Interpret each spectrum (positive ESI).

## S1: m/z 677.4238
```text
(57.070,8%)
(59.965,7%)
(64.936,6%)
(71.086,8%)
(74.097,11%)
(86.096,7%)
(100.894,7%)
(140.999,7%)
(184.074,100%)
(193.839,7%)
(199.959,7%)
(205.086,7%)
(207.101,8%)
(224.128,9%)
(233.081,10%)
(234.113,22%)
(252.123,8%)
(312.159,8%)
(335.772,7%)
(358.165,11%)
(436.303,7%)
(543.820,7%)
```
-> Small ions: 86.096 C5H12N+, 74.097 C4H12N+, 71.086 C5H11+, 57.070 C4H9+. It comes off at 7.1 min.

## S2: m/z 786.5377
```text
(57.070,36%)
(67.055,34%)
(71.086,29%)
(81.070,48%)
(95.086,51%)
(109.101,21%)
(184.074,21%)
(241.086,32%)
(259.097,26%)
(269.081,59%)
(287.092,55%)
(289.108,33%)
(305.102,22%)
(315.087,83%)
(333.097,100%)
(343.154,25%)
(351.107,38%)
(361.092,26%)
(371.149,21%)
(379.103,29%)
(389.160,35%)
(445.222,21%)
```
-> Small ions: 109.101 C8H13+, 95.086 C7H11+, 81.070 C6H9+, 71.086 C5H11+, 67.055 C5H7+, 57.070 C4H9+. It comes off at 7.3 min.

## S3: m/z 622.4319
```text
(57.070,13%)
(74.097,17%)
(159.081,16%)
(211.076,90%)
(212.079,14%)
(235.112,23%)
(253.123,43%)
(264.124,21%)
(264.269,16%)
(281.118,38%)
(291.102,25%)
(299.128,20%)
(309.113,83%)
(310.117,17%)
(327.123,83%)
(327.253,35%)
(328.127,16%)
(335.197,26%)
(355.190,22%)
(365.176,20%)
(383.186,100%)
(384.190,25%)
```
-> Small ions: 74.097 C4H12N+, 57.070 C4H9+. It comes off at 7.2 min.

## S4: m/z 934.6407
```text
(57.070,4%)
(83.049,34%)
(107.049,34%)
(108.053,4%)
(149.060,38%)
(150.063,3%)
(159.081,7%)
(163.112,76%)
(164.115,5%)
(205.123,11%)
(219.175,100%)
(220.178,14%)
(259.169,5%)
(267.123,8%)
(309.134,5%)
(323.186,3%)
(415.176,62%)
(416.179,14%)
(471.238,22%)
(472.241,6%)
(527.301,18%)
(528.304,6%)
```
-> Tentatively CC(C)(C)c1cc(CCC(=O)OCC(CO)(COC(=O)CCc2cc(C(C)(C)C)c(O)c(C(C)(C)C)c2)COC(=O)CCc2cc(C(C)(C)C)c(O)c(C(C)(C)C)c2)cc(C(C)(C)C)c1O (C56H84O10, [M+NH4]+). It comes off at 7.2 min.
Assigned peaks: 83.049 C5H7O+; 107.049 C7H7O+; 149.060 C9H9O2+; 159.081 C11H11O+; 163.112 C11H15O+; 205.123 C13H17O2+; 219.175 C15H23O+; 259.169 C17H23O2+; 267.123 C14H19O5+; 309.134 C16H21O6+; 415.176 C23H27O7+; 471.238 C27H35O7+; 527.301 C31H43O7+
Ranked candidates for C56H84O10 [M+NH4]+: CC(C)(C)c1cc(CCC(=O)OCC(CO)(COC(=O)CCc2cc(C(C)(C)C)c(O)c(C(C)(C)C)c2)COC(=O)CCc2cc(C(C)(C)C)c(O)c(C(C)(C)C)c2)cc(C(C)(C)C)c1O: 68%; other: 32%

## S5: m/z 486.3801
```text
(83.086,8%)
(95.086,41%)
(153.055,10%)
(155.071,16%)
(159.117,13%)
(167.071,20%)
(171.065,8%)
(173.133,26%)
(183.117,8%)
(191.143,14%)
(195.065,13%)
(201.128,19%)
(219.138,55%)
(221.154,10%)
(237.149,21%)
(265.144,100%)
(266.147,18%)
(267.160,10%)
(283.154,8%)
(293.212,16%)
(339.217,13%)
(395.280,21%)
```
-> Likely formula C27H48O6 ([M+NH4]+, ion C27H52NO6+). Likely class: Fatty Acyls. It comes off at 7.1 min.
Assigned peaks: 83.086 C6H11+; 95.086 C7H11+; 153.055 C8H9O3+; 155.071 C8H11O3+; 159.117 C12H15+; 167.071 C9H11O3+; 171.065 C8H11O4+; 173.133 C13H17+; 183.117 C14H15+; 191.143 C13H19O+; 195.065 C10H11O4+; 201.128 C14H17O+; 219.138 C14H19O2+; 221.154 C14H21O2+; 237.149 C14H21O3+; 265.144 C15H21O4+; 267.160 C15H23O4+

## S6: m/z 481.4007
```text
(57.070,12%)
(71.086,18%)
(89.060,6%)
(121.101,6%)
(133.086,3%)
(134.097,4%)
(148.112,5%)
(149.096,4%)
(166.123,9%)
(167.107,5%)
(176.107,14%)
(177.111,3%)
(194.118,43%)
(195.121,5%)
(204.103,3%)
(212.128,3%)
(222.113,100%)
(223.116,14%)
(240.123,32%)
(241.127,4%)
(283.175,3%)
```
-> Likely formula C28H49NO4 ([M+NH4]+, ion C28H53N2O4+). It comes off at 7.1 min.
Assigned peaks: 57.070 C4H9+; 71.086 C5H11+; 121.101 C9H13+; 134.097 C9H12N+; 148.112 C10H14N+; 149.096 C10H13O+; 166.123 C10H16NO+; 167.107 C10H15O2+; 176.107 C11H14NO+; 194.118 C11H16NO2+; 222.113 C12H16NO3+; 240.123 C12H18NO4+

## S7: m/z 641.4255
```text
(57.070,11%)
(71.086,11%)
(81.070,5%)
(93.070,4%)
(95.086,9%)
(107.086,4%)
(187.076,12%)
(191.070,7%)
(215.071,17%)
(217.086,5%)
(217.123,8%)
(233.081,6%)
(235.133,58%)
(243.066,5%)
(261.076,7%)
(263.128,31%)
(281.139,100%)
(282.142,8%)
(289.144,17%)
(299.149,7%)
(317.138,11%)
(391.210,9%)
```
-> Small ions: 95.086 C7H11+, 81.070 C6H9+, 71.086 C5H11+, 57.070 C4H9+. Ranked ion formulas (unconfirmed): C35H61O10+ (92% of fragment height). It comes off at 7.2 min.

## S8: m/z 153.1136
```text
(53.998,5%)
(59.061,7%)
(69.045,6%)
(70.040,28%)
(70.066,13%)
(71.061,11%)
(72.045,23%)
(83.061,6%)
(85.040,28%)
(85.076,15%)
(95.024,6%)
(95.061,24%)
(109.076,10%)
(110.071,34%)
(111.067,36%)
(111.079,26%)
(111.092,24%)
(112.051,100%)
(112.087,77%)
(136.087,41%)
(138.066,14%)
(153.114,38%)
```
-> Ion formula C7H13N4+; adduct and structure open. It comes off at 7.2 min.
Assigned peaks: 59.061 C2H7N2+ loss of C5H6N2; 69.045 C3H5N2+ loss of C4H8N2; 70.066 C4H8N+ loss of C3H5N3; 71.061 C3H7N2+ loss of C4H6N2; 83.061 C4H7N2+ loss of C3H6N2; 85.076 C4H9N2+ loss of C3H4N2; 95.061 C5H7N2+ loss of C2H6N2; 109.076 C6H9N2+ loss of CH4N2; 110.071 C5H8N3+ loss of C2H5N; 111.067 C4H7N4+ loss of C3H6; 111.092 C6H11N2+ loss of CH2N2; 112.087 C5H10N3+ loss of C2H3N; 136.087 C7H10N3+ loss of NH3; 153.114 precursor

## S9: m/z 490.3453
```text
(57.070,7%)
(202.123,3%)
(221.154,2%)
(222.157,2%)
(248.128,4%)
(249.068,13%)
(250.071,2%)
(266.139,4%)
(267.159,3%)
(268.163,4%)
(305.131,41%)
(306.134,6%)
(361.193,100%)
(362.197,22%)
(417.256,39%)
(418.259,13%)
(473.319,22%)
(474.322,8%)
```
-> Tentative composition C29H49NO3P+. A better scan would help confirm this. It comes off at 7.2 min.
Assigned peaks: 57.070 C4H9+; 249.068 C13H14O3P+; 305.131 C17H22O3P+ loss of C12H27N; 361.193 C21H30O3P+ loss of C8H19N; 417.256 C25H38O3P+ loss of C4H11N; 473.319 C29H46O3P+ loss of NH3
Ranked candidates for C29H45O3P [M+NH4]+: bis(2,4-ditert-butylphenyl) methyl phosphite, COP(Oc1ccc(C(C)(C)C)cc1C(C)(C)C)Oc1ccc(C(C)(C)C)cc1C(C)(C)C: 25%; CC(C)(C)c1ccc(OP(C)(=O)Oc2ccc(C(C)(C)C)cc2C(C)(C)C)c(C(C)(C)C)c1: 7%; other: 68%

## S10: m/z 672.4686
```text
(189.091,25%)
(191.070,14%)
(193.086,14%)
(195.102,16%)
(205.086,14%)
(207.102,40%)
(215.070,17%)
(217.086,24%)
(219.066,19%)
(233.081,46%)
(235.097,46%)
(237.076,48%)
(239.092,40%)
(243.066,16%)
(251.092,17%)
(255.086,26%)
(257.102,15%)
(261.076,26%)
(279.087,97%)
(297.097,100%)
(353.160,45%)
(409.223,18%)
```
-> No annotation. It comes off at 7.2 min.

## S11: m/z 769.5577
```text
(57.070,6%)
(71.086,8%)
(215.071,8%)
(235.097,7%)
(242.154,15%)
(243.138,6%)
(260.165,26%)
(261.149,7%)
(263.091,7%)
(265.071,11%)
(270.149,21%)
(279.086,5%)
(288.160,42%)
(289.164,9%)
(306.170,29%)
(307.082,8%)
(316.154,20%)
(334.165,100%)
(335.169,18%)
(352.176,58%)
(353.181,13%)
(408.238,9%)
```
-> Small ions: 71.086 C5H11+, 57.070 C4H9+. It comes off at 7.3 min.

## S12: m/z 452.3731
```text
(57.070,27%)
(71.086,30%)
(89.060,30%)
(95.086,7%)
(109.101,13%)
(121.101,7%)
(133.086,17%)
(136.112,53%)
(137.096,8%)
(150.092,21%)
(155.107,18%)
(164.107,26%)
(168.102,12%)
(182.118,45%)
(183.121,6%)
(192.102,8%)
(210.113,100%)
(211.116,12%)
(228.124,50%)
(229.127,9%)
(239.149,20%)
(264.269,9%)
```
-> Tentative composition C27H50NO4+. Likely class: Fatty Acyls. It comes off at 7.2 min.
Assigned peaks: 57.070 C4H9+; 71.086 C5H11+; 95.086 C7H11+; 109.101 C8H13+; 121.101 C9H13+; 136.112 C9H14N+; 137.096 C9H13O+; 150.092 C9H12NO+; 155.107 C9H15O2+; 164.107 C10H14NO+; 168.102 C9H14NO2+; 182.118 C10H16NO2+; 192.102 C11H14NO2+; 210.113 C11H16NO3+; 228.124 C11H18NO4+; 264.269 C18H34N+ loss of C9H16O4

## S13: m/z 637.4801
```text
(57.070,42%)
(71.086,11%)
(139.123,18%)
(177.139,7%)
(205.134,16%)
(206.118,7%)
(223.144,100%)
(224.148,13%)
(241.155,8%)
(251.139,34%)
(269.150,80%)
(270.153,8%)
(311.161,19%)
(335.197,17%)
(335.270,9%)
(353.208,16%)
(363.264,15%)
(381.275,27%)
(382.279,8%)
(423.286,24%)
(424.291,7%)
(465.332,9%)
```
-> Tentative composition C36H65N2O7+. It comes off at 7.2 min.
Assigned peaks: 57.070 C4H9+; 71.086 C5H11+; 139.123 C8H15N2+; 177.139 C11H17N2+; 205.134 C12H17N2O+; 206.118 C12H16NO2+; 223.144 C12H19N2O2+; 241.155 C12H21N2O3+; 251.139 C13H19N2O3+; 269.150 C13H21N2O4+; 311.161 C15H23N2O5+; 335.197 C18H27N2O4+; 335.270 C20H35N2O2+; 353.208 C18H29N2O5+; 363.264 C21H35N2O3+; 381.275 C21H37N2O4+; 423.286 C23H39N2O5+; 465.332 C26H45N2O5+ loss of C10H20O2

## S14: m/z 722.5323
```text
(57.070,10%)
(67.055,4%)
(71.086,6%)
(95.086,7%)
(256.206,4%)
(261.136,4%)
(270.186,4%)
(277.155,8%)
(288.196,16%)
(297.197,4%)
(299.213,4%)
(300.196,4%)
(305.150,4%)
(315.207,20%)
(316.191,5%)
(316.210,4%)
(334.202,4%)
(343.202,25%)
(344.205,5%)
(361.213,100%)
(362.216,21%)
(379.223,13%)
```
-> Small ions: 95.086 C7H11+, 71.086 C5H11+, 57.070 C4H9+. It comes off at 7.1 min.

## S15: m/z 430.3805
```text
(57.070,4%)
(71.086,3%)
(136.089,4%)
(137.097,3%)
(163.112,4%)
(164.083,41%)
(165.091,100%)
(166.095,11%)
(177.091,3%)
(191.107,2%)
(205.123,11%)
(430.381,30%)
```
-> Small ions: 165.091 C10H13O2+. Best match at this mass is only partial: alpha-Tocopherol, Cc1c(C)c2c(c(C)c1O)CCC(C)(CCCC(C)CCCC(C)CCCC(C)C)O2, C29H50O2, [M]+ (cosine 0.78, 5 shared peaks). It comes off at 7.1 min.

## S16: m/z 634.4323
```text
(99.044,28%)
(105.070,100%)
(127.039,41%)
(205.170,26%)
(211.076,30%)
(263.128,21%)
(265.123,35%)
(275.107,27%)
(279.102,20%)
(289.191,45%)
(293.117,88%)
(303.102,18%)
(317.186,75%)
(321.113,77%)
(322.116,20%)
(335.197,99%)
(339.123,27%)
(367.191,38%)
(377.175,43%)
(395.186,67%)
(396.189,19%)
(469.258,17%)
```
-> Small ions: 127.039 C6H7O3+, 105.070 C8H9+, 99.044 C5H7O2+. It comes off at 7.1 min.

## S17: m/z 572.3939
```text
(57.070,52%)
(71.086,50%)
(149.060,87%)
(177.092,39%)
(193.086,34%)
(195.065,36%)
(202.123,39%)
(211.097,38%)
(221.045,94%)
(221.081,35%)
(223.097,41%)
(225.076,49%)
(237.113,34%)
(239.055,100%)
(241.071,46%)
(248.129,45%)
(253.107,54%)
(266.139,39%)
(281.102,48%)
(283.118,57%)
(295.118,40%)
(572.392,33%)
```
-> Tentative composition C34H54NO6+. A better scan would help confirm this. It comes off at 7.2 min.
Assigned peaks: 57.070 C4H9+; 71.086 C5H11+; 149.060 C9H9O2+; 177.092 C11H13O2+; 193.086 C11H13O3+; 195.065 C10H11O4+; 202.123 C13H16NO+; 211.097 C11H15O4+; 221.045 C11H9O5+; 221.081 C12H13O4+; 223.097 C12H15O4+; 225.076 C11H13O5+; 237.113 C13H17O4+; 239.055 C11H11O6+; 241.071 C11H13O6+; 248.129 C14H18NO3+; 253.107 C13H17O5+; 266.139 C14H20NO4+; 281.102 C14H17O6+; 283.118 C14H19O6+; 295.118 C15H19O6+; 572.392 precursor

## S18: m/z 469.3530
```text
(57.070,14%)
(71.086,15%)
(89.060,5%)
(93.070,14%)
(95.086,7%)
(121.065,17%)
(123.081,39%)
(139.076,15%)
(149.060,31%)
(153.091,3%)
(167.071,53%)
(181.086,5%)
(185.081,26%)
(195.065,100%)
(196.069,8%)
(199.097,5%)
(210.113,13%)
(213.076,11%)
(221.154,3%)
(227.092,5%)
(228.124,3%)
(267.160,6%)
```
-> Likely formula C27H48O6 ([M+H]+, ion C27H49O6+). It comes off at 7.2 min.
Assigned peaks: 57.070 C4H9+; 71.086 C5H11+; 93.070 C7H9+; 95.086 C7H11+; 121.065 C8H9O+; 123.081 C8H11O+; 139.076 C8H11O2+; 149.060 C9H9O2+; 167.071 C9H11O3+; 181.086 C10H13O3+; 185.081 C9H13O4+; 195.065 C10H11O4+; 199.097 C10H15O4+; 213.076 C10H13O5+; 227.092 C11H15O5+; 267.160 C15H23O4+

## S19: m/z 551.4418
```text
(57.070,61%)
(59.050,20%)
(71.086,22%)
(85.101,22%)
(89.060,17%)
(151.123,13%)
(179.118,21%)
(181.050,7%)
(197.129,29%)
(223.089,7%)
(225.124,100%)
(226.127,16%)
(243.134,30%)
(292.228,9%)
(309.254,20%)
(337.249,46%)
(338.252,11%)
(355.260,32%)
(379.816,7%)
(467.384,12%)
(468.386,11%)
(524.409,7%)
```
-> Tentative composition C32H59N2O5+. It comes off at 7.2 min.
Assigned peaks: 57.070 C4H9+; 59.050 C3H7O+; 71.086 C5H11+; 85.101 C6H13+; 151.123 C9H15N2+; 179.118 C10H15N2O+; 181.050 C9H9O4+; 197.129 C10H17N2O2+; 225.124 C11H17N2O3+; 243.134 C11H19N2O4+; 292.228 C18H30NO2+; 309.254 C18H33N2O2+; 337.249 C19H33N2O3+; 355.260 C19H35N2O4+ loss of C13H24O; 467.384 C27H51N2O4+ loss of C5H8O

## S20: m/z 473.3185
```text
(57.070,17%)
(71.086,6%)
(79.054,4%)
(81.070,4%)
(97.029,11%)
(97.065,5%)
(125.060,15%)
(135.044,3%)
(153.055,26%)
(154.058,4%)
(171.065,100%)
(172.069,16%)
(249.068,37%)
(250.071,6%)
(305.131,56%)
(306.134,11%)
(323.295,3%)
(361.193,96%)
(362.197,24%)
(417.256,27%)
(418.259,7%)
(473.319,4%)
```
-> Tentative composition C29H46O3P+. It comes off at 7.2 min.
Assigned peaks: 57.070 C4H9+; 71.086 C5H11+; 249.068 C13H14O3P+; 305.131 C17H22O3P+ loss of C12H24; 361.193 C21H30O3P+ loss of C8H16; 417.256 C25H38O3P+ loss of C4H8; 473.319 precursor
Ranked candidates for C29H45O3P [M+H]+: CC(C)(C)c1ccc(OP(C)(=O)Oc2ccc(C(C)(C)C)cc2C(C)(C)C)c(C(C)(C)C)c1: 15%; bis(2,4-ditert-butylphenyl) methyl phosphite, COP(Oc1ccc(C(C)(C)C)cc1C(C)(C)C)Oc1ccc(C(C)(C)C)cc1C(C)(C)C: 14%; Cc1cc(C(C)(C)C)c(OP(O)Oc2ccc(C(C)(C)C)cc2C(C)(C)C)c(C(C)(C)C)c1: 5%; other: 66%

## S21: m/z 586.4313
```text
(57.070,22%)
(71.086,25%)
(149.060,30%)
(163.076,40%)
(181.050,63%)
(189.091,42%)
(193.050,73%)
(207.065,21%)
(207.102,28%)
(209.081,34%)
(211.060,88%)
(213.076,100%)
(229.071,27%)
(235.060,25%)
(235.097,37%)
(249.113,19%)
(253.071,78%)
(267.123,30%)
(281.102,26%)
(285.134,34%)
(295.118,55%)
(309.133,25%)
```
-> Likely formula C32H56O8 ([M+NH4]+, ion C32H60NO8+). A better scan would help confirm this. It comes off at 7.2 min.
Assigned peaks: 57.070 C4H9+; 71.086 C5H11+; 149.060 C9H9O2+; 163.076 C10H11O2+; 181.050 C9H9O4+; 189.091 C12H13O2+; 193.050 C10H9O4+; 207.065 C11H11O4+; 207.102 C12H15O3+; 209.081 C11H13O4+; 211.060 C10H11O5+; 213.076 C10H13O5+; 229.071 C10H13O6+; 235.060 C12H11O5+; 235.097 C13H15O4+; 249.113 C14H17O4+; 253.071 C12H13O6+; 267.123 C14H19O5+; 281.102 C14H17O6+; 285.134 C14H21O6+; 295.118 C15H19O6+; 309.133 C16H21O6+

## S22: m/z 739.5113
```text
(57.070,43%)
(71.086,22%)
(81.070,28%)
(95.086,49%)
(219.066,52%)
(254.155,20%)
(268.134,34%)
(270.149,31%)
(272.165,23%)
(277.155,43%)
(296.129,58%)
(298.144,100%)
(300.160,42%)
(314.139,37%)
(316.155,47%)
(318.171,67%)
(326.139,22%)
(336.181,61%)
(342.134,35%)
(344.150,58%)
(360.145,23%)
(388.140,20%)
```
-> Small ions: 95.086 C7H11+, 81.070 C6H9+, 71.086 C5H11+, 57.070 C4H9+. Ranked ion formulas (unconfirmed): C40H71N2O10+ (100% of fragment height). It comes off at 7.1 min.

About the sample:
Organism or sample type: Mus musculus
Instrument: Q Exactive
Method: C18 positive mode DDA Q Exactive
Data set: Maternal Infant Mouse Antibiotics
Tags: antibiotics, milk
Repository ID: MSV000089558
